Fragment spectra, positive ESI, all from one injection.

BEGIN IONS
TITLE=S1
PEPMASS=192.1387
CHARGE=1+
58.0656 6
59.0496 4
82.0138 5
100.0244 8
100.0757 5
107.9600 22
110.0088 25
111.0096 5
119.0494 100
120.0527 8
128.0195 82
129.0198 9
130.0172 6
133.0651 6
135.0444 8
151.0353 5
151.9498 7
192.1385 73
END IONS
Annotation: The ion is C12H18NO+. RT 4.0 min.

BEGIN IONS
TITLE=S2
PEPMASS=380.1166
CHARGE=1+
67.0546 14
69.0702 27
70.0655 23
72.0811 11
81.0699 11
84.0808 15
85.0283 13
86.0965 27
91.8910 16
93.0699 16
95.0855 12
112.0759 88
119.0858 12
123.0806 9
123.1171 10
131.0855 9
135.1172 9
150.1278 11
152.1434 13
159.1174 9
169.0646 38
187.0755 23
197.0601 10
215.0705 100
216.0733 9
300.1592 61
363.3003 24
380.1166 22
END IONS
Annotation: Best ion formula, uncertain: C18H22NO6S+. RT 3.9 min.
Possible structures for C18H21NO6S [M+H]+ (probability): O=C(C=CC=CC=Cc1ccc(OS(=O)(=O)O)c(O)c1)N1CCCCC1 (in silico) (0.05); O=C(C=CC=CC=Cc1ccc(O)c(OS(=O)(=O)O)c1)N1CCCCC1 (in silico) (0.05); none of these (0.90)
Assigned peaks: 67.0546 C5H7+; 69.0702 C5H9+; 70.0655 C4H8N+; 72.0811 C4H10N+; 81.0699 C6H9+; 84.0808 C5H10N+; 85.0283 C4H5O2+; 86.0965 C5H12N+; 93.0699 C7H9+; 95.0855 C7H11+; 112.0759 C6H10NO+; 119.0858 C9H11+; 123.0806 C8H11O+; 123.1171 C9H15+; 131.0855 C10H11+; 135.1172 C10H15+; 150.1278 C10H16N+; 152.1434 C10H18N+; 159.1174 C12H15+; 169.0646 C12H9O+; 187.0755 C12H11O2+; 197.0601 C13H9O2+; 215.0705 C13H11O3+; 300.1592 C18H22NO3+ (SO3 lost); 380.1166 precursor

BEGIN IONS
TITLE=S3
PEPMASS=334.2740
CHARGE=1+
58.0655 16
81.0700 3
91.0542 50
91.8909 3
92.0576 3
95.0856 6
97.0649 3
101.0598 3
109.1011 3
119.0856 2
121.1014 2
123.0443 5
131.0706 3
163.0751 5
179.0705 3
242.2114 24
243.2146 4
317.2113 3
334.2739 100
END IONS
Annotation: Ion C21H36NO2+, likely [M]+ of C21H36NO2; structure open. RT 3.9 min.
Possible structures for C21H36NO2 [M]+ (probability): C[N+](C)(CCCCCCCCCCCC(=O)O)Cc1ccccc1 (in silico) (0.22); none of these (0.78)
Assigned peaks: 58.0655 C3H8N+; 81.0700 C6H9+; 91.0542 C7H7+; 95.0856 C7H11+; 97.0649 C6H9O+; 101.0598 C5H9O2+; 109.1011 C8H13+; 119.0856 C9H11+; 121.1014 C9H13+; 123.0443 C7H7O2+; 163.0751 C10H11O2+; 242.2114 C14H28NO2+ (C7H8 lost); 334.2739 precursor

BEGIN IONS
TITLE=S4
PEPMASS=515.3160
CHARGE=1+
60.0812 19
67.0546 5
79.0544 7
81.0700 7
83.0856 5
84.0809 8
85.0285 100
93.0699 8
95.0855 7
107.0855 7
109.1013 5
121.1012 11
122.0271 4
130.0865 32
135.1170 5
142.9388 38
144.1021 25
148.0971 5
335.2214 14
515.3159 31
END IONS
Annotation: Small ions: 148.0971 C6H14NO3+, 144.1021 C7H14NO2+, 135.1170 C10H15+, 130.0865 C6H12NO2+, 121.1012 C9H13+, 109.1013 C8H13+, 107.0855 C8H11+, 95.0855 C7H11+, 93.0699 C7H9+, 85.0285 C4H5O2+, 84.0809 C5H10N+, 83.0856 C6H11+, 81.0700 C6H9+, 79.0544 C6H7+, 60.0812 C3H10N+. Commonly read as 85.0285 (the acylcarnitine marker), though other structures fit. RT 3.9 min.

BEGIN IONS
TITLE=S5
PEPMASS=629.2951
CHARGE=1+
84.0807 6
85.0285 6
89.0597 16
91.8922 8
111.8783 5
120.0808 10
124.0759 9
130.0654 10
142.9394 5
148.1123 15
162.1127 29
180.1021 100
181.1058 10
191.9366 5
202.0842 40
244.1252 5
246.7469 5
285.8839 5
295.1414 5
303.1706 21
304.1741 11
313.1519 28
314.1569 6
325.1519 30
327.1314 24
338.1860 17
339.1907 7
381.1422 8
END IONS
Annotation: Ion C33H42N4NaO7+, likely [M+Na]+ of C33H42N4O7; structure open. RT 3.9 min.
Assigned peaks: 84.0807 C5H10N+; 85.0285 C4H5O2+; 120.0808 C8H10N+; 124.0759 C7H10NO+; 130.0654 C9H8N+; 148.1123 C10H14N+; 162.1127 C7H16NO3+; 180.1021 C10H14NO2+; 202.0842 C10H13NNaO2+; 303.1706 C17H23N2O3+; 304.1741 C12H27NNaO6+; 338.1860 C20H24N3O2+

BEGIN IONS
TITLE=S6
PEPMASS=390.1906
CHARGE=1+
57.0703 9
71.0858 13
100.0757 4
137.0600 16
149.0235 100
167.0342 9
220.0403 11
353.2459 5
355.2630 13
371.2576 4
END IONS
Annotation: Best ion formula, uncertain: C21H28NO6+. RT 4.0 min.
Assigned peaks: 57.0703 C4H9+; 71.0858 C5H11+; 100.0757 C5H10NO+; 137.0600 C8H9O2+; 149.0235 C8H5O3+; 167.0342 C8H7O4+

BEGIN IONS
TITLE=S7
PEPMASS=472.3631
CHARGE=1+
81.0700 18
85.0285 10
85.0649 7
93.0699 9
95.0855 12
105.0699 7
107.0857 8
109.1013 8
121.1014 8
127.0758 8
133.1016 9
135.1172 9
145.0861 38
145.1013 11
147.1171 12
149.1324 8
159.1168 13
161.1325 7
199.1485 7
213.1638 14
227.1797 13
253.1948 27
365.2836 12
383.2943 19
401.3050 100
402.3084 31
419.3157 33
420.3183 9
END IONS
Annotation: Ion C26H50NO6+, likely [M+NH4]+ of C26H46O6; structure open. RT 3.8 min.
Possible structures for C26H46O6 [M+NH4]+ (probability): 27-Norcholestanehexol, CC(CCC(O)C(O)CO)C1CCC2C3C(O)CC4CC(O)CCC4(C)C3CC(O)C12C (0.44); none of these (0.56)
Assigned peaks: 81.0700 C6H9+; 85.0285 C4H5O2+; 85.0649 C5H9O+; 93.0699 C7H9+; 95.0855 C7H11+; 105.0699 C8H9+; 107.0857 C8H11+; 109.1013 C8H13+; 121.1014 C9H13+; 127.0758 C7H11O2+; 133.1016 C10H13+; 135.1172 C10H15+; 145.0861 C7H13O3+; 145.1013 C11H13+; 147.1171 C11H15+; 149.1324 C11H17+; 159.1168 C12H15+; 161.1325 C12H17+; 199.1485 C15H19+; 213.1638 C16H21+; 227.1797 C17H23+; 253.1948 C19H25+; 383.2943 C26H39O2+ (H11NO4 lost); 401.3050 C26H41O3+ (H9NO3 lost); 419.3157 C26H43O4+ (2 H2O + NH3 lost)

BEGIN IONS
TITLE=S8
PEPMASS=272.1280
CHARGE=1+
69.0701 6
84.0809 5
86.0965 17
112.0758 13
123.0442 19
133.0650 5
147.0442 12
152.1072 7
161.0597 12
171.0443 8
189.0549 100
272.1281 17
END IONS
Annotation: Ion C16H18NO3+, likely [M+H]+ of C16H17NO3; structure open. RT 3.9 min.
Possible structures for C16H17NO3 [M+H]+ (probability): O=C(C=CC=Cc1ccc(O)c(O)c1)N1C=CCCC1 (in silico) (0.15); none of these (0.85)
Assigned peaks: 69.0701 C5H9+; 84.0809 C5H10N+; 86.0965 C5H12N+; 112.0758 C6H10NO+; 123.0442 C7H7O2+; 133.0650 C9H9O+; 147.0442 C9H7O2+; 152.1072 C9H14NO+; 161.0597 C10H9O2+; 171.0443 C11H7O2+; 189.0549 C11H9O3+ (C5H9N lost); 272.1281 precursor

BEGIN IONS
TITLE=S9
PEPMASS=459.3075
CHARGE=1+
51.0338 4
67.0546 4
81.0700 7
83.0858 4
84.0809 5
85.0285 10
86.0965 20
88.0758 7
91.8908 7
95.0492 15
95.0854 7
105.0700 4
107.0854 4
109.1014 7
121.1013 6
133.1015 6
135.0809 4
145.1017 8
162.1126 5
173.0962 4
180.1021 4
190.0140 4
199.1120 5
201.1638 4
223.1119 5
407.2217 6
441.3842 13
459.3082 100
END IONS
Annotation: Small ions: 162.1126 C7H16NO3+, 145.1017 C11H13+, 135.0809 C9H11O+, 133.1015 C10H13+, 121.1013 C9H13+, 109.1014 C8H13+, 107.0854 C8H11+, 105.0700 C8H9+, 95.0854 C7H11+, 95.0492 C6H7O+, 88.0758 C4H10NO+, 86.0965 C5H12N+, 85.0285 C4H5O2+, 84.0809 C5H10N+, 83.0858 C6H11+, 81.0700 C6H9+, 67.0546 C5H7+. Commonly read as 86.0965 (leucine or isoleucine immonium), 84.0809 (lysine or pipecolate immonium), though other structures fit. RT 3.9 min.

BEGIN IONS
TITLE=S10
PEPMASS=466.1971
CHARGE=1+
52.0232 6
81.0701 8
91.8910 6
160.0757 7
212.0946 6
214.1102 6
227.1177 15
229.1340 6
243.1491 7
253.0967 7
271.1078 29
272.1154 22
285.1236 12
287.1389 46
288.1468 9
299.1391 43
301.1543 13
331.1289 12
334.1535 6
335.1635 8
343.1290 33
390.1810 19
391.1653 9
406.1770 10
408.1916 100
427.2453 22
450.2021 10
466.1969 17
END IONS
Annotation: Best ion formula, uncertain: C25H28N3O6+. RT 3.9 min.
Possible structures for C25H27N3O6 [M+H]+ (probability): Uroerythrin, C=CC1=C(C)C(=O)N=C1C=c1[nH]c(=Cc2[nH]c(O)c(C)c2CCC(=O)O)c(CCC(=O)O)c1C (0.24); C=CC1=C(C)C(=Cc2[nH]c(C=C3NC(=O)C(C)=C3CCC(=O)O)c(CCC(=O)O)c2C)NC1=O (0.18); none of these (0.58)
Assigned peaks: 81.0701 C6H9+; 160.0757 C10H10NO+; 227.1177 C14H15N2O+; 229.1340 C14H17N2O+; 243.1491 C15H19N2O+; 253.0967 C15H13N2O2+; 271.1078 C15H15N2O3+; 272.1154 C15H16N2O3+•; 285.1236 C16H17N2O3+; 287.1389 C16H19N2O3+; 299.1391 C17H19N2O3+; 301.1543 C17H21N2O3+; 331.1289 C17H19N2O5+; 343.1290 C18H19N2O5+; 390.1810 C23H24N3O3+ (C2H4O3 lost); 391.1653 C23H23N2O4+ (C2H5NO2 lost); 406.1770 C23H24N3O4+ (C2H4O2 lost); 408.1916 C23H26N3O4+ (C2H2O2 lost); 466.1969 precursor

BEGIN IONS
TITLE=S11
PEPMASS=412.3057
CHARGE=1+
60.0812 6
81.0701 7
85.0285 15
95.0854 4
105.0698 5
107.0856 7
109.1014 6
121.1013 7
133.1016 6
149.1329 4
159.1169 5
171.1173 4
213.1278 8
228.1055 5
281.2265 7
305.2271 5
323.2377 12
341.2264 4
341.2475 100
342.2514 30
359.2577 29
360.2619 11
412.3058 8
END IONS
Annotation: Tentatively Norcholic acid, CC(CC(=O)O)C1CCC2C3C(O)CC4CC(O)CCC4(C)C3CC(O)C12C (C23H38O5, [M+NH4]+). RT 4.0 min.
Possible structures for C23H38O5 [M+NH4]+ (probability): Norcholic acid, CC(CC(=O)O)C1CCC2C3C(O)CC4CC(O)CCC4(C)C3CC(O)C12C (0.51); CC(CCC(=O)O)C1CCC2C1C(O)CC1C2C(O)CC2CC(O)CCC21C (0.08); CC(CCC(=O)O)C1CCC2C3C(O)CC4CC(O)CCC4C3CC(O)C12C (0.05); Noravicholic acid, CC(CC(=O)O)C1C(O)CC2C3C(O)CC4CC(O)CCC4(C)C3CCC21C (0.04); CC(CCC(=O)O)C1C(O)CC2C1CCC1C2C(O)CC2CC(O)CCC21C (0.04); none of these (0.28)
Assigned peaks: 81.0701 C6H9+; 85.0285 C4H5O2+; 95.0854 C7H11+; 105.0698 C8H9+; 107.0856 C8H11+; 109.1014 C8H13+; 121.1013 C9H13+; 133.1016 C10H13+; 149.1329 C11H17+; 159.1169 C12H15+; 171.1173 C13H15+; 213.1278 C15H17O+; 281.2265 C21H29+; 323.2377 C23H31O+ (H11NO4 lost); 341.2475 C23H33O2+ (H9NO3 lost); 359.2577 C23H35O3+ (2 H2O + NH3 lost); 412.3058 precursor

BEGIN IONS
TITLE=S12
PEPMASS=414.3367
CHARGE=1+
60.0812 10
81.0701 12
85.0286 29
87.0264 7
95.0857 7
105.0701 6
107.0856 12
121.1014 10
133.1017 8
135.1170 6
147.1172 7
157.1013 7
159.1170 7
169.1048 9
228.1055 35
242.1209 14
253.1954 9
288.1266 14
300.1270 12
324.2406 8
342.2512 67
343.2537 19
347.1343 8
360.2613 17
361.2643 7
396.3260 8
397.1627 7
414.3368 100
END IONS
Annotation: Best ion formula, uncertain: C27H44NO2+. RT 4.0 min.

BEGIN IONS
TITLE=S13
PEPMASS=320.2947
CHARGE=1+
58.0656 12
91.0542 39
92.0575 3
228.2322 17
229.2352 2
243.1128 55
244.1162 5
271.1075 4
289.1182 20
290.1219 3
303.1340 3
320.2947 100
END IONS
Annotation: The ion is C21H38NO+. A better scan would help confirm this. RT 3.9 min.

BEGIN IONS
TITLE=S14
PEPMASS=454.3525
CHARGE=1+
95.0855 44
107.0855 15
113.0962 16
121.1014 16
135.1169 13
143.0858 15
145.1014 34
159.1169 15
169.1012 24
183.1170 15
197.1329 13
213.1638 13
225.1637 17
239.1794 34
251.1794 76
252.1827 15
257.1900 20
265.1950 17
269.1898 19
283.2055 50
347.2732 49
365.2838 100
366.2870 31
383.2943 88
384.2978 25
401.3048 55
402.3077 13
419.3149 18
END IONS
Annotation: Ion C26H48NO5+, likely [M+NH4]+ of C26H44O5; structure open. RT 3.9 min.
Assigned peaks: 95.0855 C7H11+; 107.0855 C8H11+; 113.0962 C7H13O+; 121.1014 C9H13+; 135.1169 C10H15+; 143.0858 C11H11+; 145.1014 C11H13+; 159.1169 C12H15+; 169.1012 C13H13+; 183.1170 C14H15+; 197.1329 C15H17+; 213.1638 C16H21+; 225.1637 C17H21+; 239.1794 C18H23+; 365.2838 C26H37O+ (H11NO4 lost); 383.2943 C26H39O2+ (H9NO3 lost); 401.3048 C26H41O3+ (2 H2O + NH3 lost); 419.3149 C26H43O4+ (H2O + NH3 lost)

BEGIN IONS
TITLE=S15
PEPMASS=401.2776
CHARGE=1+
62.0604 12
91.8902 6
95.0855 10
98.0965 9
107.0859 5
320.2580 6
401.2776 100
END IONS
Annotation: The ion is C22H38N2NaO3+. A better scan would help confirm this. RT 4.0 min.
Possible structures for C22H38N2O3 [M+Na]+ (probability): CC(=O)NC1CCC2(C)CCC(C(C)C(=O)NC3CCCC3)C(O)C2C1C (0.15); CC(=O)NC1CCC2(C)CCC(C(C)C(=O)N3CCCCC3)C(O)C2C1C (0.09); CC(C)NC(=O)C(C)C1CCC2(C)CCC(NC(=O)C3CC3)C(C)C2C1O (0.08); CC1(C)CC2(CC(C)(C)N1)OC1(C=CCC(O)CCCCCCC1)NC2=O (in silico) (0.08); none of these (0.60)
Assigned peaks: 62.0604 C2H8NO+; 95.0855 C7H11+; 98.0965 C6H12N+; 107.0859 C8H11+; 320.2580 C20H34NO2+ (C2H4NNaO lost); 401.2776 precursor

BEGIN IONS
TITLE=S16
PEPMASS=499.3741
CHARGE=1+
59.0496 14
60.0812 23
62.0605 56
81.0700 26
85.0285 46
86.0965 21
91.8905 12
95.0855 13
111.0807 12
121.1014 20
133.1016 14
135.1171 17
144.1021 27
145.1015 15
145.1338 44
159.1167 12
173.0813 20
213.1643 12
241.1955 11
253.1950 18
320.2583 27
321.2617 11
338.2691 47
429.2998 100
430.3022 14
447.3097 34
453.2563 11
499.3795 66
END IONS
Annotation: Candidate ion formulas, none certain: C27H51N2O6+ 0.55. Assuming C27H51N2O6+: assigned ions: 338.2691 C20H36NO3+, 320.2583 C20H34NO2+, 253.1950 C19H25+, 241.1955 C18H25+, 213.1643 C16H21+, 173.0813 C8H13O4+, 159.1167 C12H15+, 145.1338 C7H17N2O+, 145.1015 C11H13+, 144.1021 C7H14NO2+, 135.1171 C10H15+, 133.1016 C10H13+, 121.1014 C9H13+, 111.0807 C7H11O+, 95.0855 C7H11+, 86.0965 C5H12N+, 85.0285 C4H5O2+, 81.0700 C6H9+, 62.0605 C2H8NO+, 60.0812 C3H10N+, 59.0496 C3H7O+. RT 4.0 min.

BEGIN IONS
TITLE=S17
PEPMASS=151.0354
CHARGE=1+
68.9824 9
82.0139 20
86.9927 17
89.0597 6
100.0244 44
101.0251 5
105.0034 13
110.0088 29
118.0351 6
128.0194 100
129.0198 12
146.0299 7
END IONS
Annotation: Reads as magnesium adduct ion (MgC5H7N2O2+). RT 3.8 min.

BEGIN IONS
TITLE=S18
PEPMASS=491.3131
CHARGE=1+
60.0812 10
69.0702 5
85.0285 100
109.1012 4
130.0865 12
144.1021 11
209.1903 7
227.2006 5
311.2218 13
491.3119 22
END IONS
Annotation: Candidate ion formulas, none certain: C27H43N2O6+ 0.09. Small ions: 144.1021 C7H14NO2+, 130.0865 C6H12NO2+, 85.0285 C4H5O2+, 60.0812 C3H10N+. Commonly read as 85.0285 (the acylcarnitine marker), though other structures fit. RT 3.9 min.

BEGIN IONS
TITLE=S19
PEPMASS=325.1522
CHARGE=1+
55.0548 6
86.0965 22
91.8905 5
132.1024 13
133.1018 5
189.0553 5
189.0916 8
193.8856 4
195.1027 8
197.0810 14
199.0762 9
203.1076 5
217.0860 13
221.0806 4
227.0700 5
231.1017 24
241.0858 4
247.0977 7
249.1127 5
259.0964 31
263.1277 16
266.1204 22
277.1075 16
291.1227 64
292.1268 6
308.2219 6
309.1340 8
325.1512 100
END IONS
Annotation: Ion C17H22N2NaO3+, likely [M+Na]+ of C17H22N2O3; structure open. This ion alone may not settle the call. RT 4.0 min.
Assigned peaks: 55.0548 C4H7+; 86.0965 C5H12N+; 132.1024 C6H14NO2+; 133.1018 C10H13+; 189.0553 C11H9O3+; 189.0916 C12H13O2+; 195.1027 C11H15O3+; 197.0810 C11H12NNaO+•; 199.0762 C13H11O2+; 203.1076 C13H15O2+; 217.0860 C13H13O3+; 227.0700 C14H11O3+ (C3H11N2Na lost); 231.1017 C14H15O3+ (C3H7N2Na lost); 241.0858 C15H13O3+ (C2H9N2Na lost); 263.1277 C16H18NNaO+•; 309.1340 C17H20NNaO3+•; 325.1512 precursor

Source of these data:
Organism: Homo sapiens
Instrument: Q Exactive
Study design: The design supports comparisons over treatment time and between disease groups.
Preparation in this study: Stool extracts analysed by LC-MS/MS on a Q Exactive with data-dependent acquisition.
Sample metadata: material: feces; clinical group: ulcerative colitis; time: week 2
Title: Untargeted Metabolomics Samples UCSD
Keywords: untargeted metabolomics, LCMS
